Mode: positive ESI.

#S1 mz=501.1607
501.1628: 10000 [precursor], 149.0614: 1133 [C9H9O2+], 261.1106: 1101, 317.0879: 917, 267.0587: 637, 197.0138: 541, 215.0257: 497
ID: Tentative composition C20H30NaO13+. A better scan would help confirm this. Eluted at 2.3 min.

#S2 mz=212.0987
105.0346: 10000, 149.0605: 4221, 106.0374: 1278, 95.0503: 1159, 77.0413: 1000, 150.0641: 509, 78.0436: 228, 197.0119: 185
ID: Tentatively 2-(2-Hydroxyethoxy)ethyl benzoate, O=C(OCCOCCO)c1ccccc1 (C11H14O4, [M+H]+). What was isolated is the M+1 isotope of that ion. Eluted at 2.4 min.

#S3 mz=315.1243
149.0605: 10000 [C9H9O2+], 105.0346: 3899 [C7H5O+], 102.0923: 1158, 150.0637: 820, 123.1174: 328, 106.0378: 272, 259.1177: 252, 128.1069: 131, 115.0393: 126, 84.0820: 121, 151.0668: 119, 81.0724: 101
ID: Likely Diethylene glycol dibenzoate, O=C(OCCOCCOC(=O)c1ccccc1)c1ccccc1 or a close isomer (C18H18O5, [M+H]+). Eluted at 2.4 min.
Ranked candidates for C18H18O5 [M+H]+: 0.48 Diethylene glycol dibenzoate, O=C(OCCOCCOC(=O)c1ccccc1)c1ccccc1; 0.52 something else

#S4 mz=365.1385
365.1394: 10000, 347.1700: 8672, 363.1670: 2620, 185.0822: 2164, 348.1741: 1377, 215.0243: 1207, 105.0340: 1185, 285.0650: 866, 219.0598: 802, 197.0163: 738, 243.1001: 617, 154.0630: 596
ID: The ion is C20H22NaO5+. Another ion of the same compound would help confirm this. Eluted at 2.5 min.

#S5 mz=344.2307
105.0351: 10000 [C7H5O+], 163.0771: 9526 [C10H11O2+], 89.0613: 4688 [C4H9O2+ (*CCOCCO)], 133.0874: 4309 [C6H13O3+ (*CCOCCOCCO)], 164.0794: 1606, 328.2146: 1239, 106.0387: 1138, 327.2043: 587 [C14H31O8+ (NH3 lost)], 177.1140: 557 [C8H17O4+ (*CCOCCOCCOCCO)], 270.1740: 466, 149.0635: 359, 134.0917: 286, 178.1184: 264, 239.0017: 262, 229.0737: 253, 95.0523: 229, 283.1712: 224, 181.0497: 216, 239.1520: 216, 87.0444: 202, 230.0803: 202, 116.0719: 176, 119.0837: 172, 157.0843: 172
ID: Likely heptaethylene glycol, OCCOCCOCCOCCOCCOCCOCCO (C14H30O8, [M+NH4]+). Likely class: Organooxygen compounds. Eluted at 2.6 min.
Ranked candidates for C14H30O8 [M+NH4]+: 0.88 heptaethylene glycol, OCCOCCOCCOCCOCCOCCOCCO; 0.12 something else

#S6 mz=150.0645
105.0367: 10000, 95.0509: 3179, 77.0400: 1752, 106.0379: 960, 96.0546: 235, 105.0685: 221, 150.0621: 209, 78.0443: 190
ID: Tentative composition C9H9O2+. What was isolated is the M+1 isotope of that ion. Eluted at 2.7 min.

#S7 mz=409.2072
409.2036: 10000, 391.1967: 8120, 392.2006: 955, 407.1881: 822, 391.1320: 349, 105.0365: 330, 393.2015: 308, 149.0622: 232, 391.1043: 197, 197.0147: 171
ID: Mass differences fit H2O to 391.1967. Tentative formulas, best first: C23H26FN4O2+ (80% of fragment height); C23H29N4OS+ (80% of fragment height). Eluted at 2.7 min.

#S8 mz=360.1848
163.0762: 10000 [C10H11O2+], 105.0350: 7490 [C7H5O+], 164.0818: 1033, 146.1184: 917, 106.0390: 855, 303.1490: 522, 163.0443: 453, 102.0912: 406, 267.0569: 359, 149.0627: 352, 159.0688: 352, 165.0803: 352, 123.0433: 326, 207.0246: 301, 215.0210: 294, 197.0168: 279
ID: Tentatively Di(propylene glycol) dibenzoate, CC(COCC(C)OC(=O)c1ccccc1)OC(=O)c1ccccc1 (C20H22O5, [M+NH4]+). Likely class: Benzene and substituted derivatives. Eluted at 2.8 min.
Ranked candidates for C20H22O5 [M+NH4]+: 0.61 Di(propylene glycol) dibenzoate, CC(COCC(C)OC(=O)c1ccccc1)OC(=O)c1ccccc1; 0.14 2-(2-benzoyloxypropoxy)propyl benzoate, CC(COC(=O)c1ccccc1)OCC(C)OC(=O)c1ccccc1; 0.06 2-(1-benzoyloxypropan-2-yloxy)propyl benzoate, CC(COC(=O)c1ccccc1)OC(C)COC(=O)c1ccccc1; 0.04 3-(3-benzoyloxypropoxy)propyl benzoate, O=C(OCCCOCCCOC(=O)c1ccccc1)c1ccccc1; 0.15 something else

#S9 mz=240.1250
126.0562: 10000 [C6H8NO2+], 105.0347: 4812 [C7H5O+], 240.1261: 2327, 163.0769: 2098 [C10H11O2+ (C2H7NO2 lost)], 95.0510: 1114 [C6H7O+], 99.0461: 880, 111.0307: 844, 135.0825: 592, 145.0502: 446 [C6H9O4+ (C6H9N lost)], 156.9957: 446
ID: Likely formula C12H17NO4 ([M+H]+, ion C12H18NO4+). Eluted at 2.8 min.

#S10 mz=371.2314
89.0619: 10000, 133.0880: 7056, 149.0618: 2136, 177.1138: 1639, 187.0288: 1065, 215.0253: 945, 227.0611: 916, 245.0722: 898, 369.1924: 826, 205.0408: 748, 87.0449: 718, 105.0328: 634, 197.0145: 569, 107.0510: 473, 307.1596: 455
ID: Tentative composition C16H35O9+. Another ion of the same compound would help confirm this. Much of the strong signal is not assigned to this ion. Eluted at 2.8 min.

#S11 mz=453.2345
453.2358: 10000 [precursor], 435.2250: 6646 [C19H32N4NaO6+ (H2O lost)], 451.2210: 2263, 436.2255: 1826, 105.0349: 458 [C7H5O+], 437.2290: 363, 225.1113: 308, 267.0584: 292 [C9H12N2NaO6+], 179.0050: 289, 239.1279: 285, 334.1006: 268, 149.0644: 222, 285.0701: 220, 267.1575: 199, 273.0685: 178
ID: Likely formula C19H34N4O7 ([M+Na]+, ion C19H34N4NaO7+). Another ion of the same compound would help confirm this. Eluted at 2.9 min.

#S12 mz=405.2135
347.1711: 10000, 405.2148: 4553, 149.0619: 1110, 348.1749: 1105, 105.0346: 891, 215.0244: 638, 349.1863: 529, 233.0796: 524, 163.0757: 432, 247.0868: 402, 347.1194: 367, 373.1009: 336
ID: Tentative composition C17H34NaO9+. Another ion of the same compound would help confirm this. Eluted at 2.9 min.

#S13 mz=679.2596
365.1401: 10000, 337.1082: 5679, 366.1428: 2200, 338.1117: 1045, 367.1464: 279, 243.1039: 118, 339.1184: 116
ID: Tentative formulas, best first: C33H43O15+ (100% of fragment height); C31H44NaO15+ (100% of fragment height). Eluted at 2.9 min.

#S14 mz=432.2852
133.0876: 10000 [C6H13O3+ (*CCOCCOCCO)], 89.0617: 7910, 177.1139: 3467 [C8H17O4+ (*CCOCCOCCOCCO)], 415.2590: 1804, 221.1410: 685, 87.0457: 536 [C4H7O2+], 178.1176: 455, 134.0919: 430, 371.2314: 361, 175.0998: 357, 239.1505: 310, 249.0687: 306, 105.0343: 304, 233.0795: 304, 231.0577: 300, 90.0650: 271, 215.0229: 257, 416.2631: 253, 131.0716: 247, 249.0427: 237, 195.1263: 222, 283.1784: 222, 184.0744: 186, 415.2065: 184, 213.0428: 163, 241.0743: 163, 265.1713: 163, 151.0449: 157
ID: Likely Nonaethylene glycol, OCCOCCOCCOCCOCCOCCOCCOCCOCCO (C18H38O10, [M+NH4]+). Likely class: Organooxygen compounds. Eluted at 3.0 min.
Ranked candidates for C18H38O10 [M+NH4]+: 0.87 Nonaethylene glycol, OCCOCCOCCOCCOCCOCCOCCOCCOCCO; 0.13 something else

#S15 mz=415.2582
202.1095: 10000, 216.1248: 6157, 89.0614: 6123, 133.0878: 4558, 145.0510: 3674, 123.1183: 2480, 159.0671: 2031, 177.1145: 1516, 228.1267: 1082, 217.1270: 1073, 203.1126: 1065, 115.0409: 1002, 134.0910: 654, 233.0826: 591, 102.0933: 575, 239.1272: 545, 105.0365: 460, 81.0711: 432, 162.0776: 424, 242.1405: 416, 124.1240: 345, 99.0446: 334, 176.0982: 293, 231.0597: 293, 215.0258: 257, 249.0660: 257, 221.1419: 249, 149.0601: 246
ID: Tentative composition C18H39O10+. Much of the strong signal is not assigned to this ion. Eluted at 3.0 min.

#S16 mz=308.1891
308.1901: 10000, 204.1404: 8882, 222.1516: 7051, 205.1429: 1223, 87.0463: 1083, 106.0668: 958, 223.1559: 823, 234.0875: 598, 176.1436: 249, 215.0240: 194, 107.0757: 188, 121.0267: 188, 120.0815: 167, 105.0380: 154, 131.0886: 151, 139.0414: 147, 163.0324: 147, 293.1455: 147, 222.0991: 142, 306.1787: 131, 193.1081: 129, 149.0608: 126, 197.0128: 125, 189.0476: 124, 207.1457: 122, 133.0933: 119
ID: Tentative formulas, best first: C14H30NO4S+ (71% of fragment height). Eluted at 3.0 min.

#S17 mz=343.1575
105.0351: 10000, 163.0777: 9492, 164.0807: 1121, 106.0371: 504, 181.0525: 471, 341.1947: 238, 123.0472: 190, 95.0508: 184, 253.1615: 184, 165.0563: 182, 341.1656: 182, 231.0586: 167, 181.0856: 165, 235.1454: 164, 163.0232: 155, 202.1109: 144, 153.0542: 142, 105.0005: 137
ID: The ion is C20H23O5+. A better scan would help confirm this. Much of the strong signal is not assigned to this ion. Eluted at 3.0 min.

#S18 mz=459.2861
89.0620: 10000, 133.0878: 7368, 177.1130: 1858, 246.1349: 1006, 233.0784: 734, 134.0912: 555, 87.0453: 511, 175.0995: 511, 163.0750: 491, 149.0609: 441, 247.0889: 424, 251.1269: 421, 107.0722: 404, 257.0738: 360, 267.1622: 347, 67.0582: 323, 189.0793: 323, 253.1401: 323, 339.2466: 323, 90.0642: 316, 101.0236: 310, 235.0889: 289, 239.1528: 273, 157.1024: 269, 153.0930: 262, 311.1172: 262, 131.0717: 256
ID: Tentative composition C20H43O11+. A better scan would help confirm this. Much of the strong signal is not assigned to this ion. Eluted at 3.1 min.

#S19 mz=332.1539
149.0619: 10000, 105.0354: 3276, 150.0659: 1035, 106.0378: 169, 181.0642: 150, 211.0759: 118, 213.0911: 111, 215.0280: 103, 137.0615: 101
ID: The ion is C18H22NO5+. Much of the strong signal is not assigned to this ion. Eluted at 3.2 min.

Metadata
Sample origin: Homo sapiens
Mass spectrometer: maXis
Preparation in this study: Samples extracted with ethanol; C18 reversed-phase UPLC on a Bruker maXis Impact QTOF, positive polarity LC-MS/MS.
Method: C18 RP-UPLC maXis Impact positive mode
Clinical group: healthy late preterm infant
Material: feces
Tags: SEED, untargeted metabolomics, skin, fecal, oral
